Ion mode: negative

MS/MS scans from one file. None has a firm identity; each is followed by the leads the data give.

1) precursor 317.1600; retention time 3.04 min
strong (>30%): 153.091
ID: Tentative composition C15H25O7-. Another ion of the same compound would help confirm this.

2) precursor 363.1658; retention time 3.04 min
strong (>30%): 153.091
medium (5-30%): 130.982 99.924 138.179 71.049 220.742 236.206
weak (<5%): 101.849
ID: Composition C16H27O9-; not identified further. This scan alone may not settle the call.

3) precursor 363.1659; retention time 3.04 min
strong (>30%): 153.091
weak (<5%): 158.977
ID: Composition C16H27O9-; not identified further. This scan alone may not settle the call.

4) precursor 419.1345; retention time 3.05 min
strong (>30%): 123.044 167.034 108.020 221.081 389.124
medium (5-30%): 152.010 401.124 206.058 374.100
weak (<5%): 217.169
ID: Likely formula C21H24O9 ([M-H]-, ion C21H23O9-).

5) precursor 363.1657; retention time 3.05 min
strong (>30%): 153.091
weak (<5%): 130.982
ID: Tentative composition C16H27O9-.

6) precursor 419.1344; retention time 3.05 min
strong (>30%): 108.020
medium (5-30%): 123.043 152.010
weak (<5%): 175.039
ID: Tentative composition C21H23O9-. This scan alone may not settle the call.

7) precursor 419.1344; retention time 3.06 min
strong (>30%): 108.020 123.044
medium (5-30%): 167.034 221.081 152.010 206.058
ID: Tentative composition C21H23O9-.

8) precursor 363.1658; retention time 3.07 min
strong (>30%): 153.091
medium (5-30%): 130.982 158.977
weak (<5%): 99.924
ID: Tentative composition C16H27O9-.

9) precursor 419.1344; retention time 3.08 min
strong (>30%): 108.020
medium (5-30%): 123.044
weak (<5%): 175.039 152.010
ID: Tentative composition C21H23O9-. This scan alone may not settle the call.

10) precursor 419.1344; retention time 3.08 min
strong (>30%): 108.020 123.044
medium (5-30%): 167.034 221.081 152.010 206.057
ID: Tentative composition C21H23O9-.

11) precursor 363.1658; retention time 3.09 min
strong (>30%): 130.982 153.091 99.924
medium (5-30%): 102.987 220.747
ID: Composition C16H27O9-; not identified further. This scan alone may not settle the call. Much of the strong signal is not assigned to this ion.

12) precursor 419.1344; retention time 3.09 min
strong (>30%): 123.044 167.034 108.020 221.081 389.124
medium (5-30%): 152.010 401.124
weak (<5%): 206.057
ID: Likely formula C21H24O9 ([M-H]-, ion C21H23O9-).

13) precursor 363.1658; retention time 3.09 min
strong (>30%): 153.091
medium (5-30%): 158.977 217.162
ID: Tentative composition C16H27O9-.

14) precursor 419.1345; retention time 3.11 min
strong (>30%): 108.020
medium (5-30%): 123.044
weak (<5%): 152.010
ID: Tentative composition C21H23O9-. This scan alone may not settle the call.

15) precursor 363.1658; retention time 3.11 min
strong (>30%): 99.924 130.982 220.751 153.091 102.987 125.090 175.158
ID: Composition C16H27O9-; not identified further. This scan alone may not settle the call. Much of the strong signal is not assigned to this ion.

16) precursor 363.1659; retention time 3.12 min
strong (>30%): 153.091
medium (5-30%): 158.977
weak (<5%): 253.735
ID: Tentative composition C16H27O9-.

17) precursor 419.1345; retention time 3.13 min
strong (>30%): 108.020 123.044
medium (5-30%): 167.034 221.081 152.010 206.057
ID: Tentative composition C21H23O9-.

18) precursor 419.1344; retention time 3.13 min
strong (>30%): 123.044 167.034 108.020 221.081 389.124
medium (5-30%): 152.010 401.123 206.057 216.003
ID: Likely formula C21H24O9 ([M-H]-, ion C21H23O9-).

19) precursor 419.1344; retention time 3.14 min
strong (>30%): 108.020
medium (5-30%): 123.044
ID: Tentative composition C21H23O9-. This scan alone may not settle the call.

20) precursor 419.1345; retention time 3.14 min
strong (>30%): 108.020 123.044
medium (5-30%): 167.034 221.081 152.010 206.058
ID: Tentative composition C21H23O9-.

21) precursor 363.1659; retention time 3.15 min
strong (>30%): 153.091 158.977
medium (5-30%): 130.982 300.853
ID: Tentative composition C16H27O9-. Much of the strong signal is not assigned to this ion.

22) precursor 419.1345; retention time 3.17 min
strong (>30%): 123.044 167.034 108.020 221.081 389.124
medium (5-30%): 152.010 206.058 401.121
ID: Likely formula C21H24O9 ([M-H]-, ion C21H23O9-).
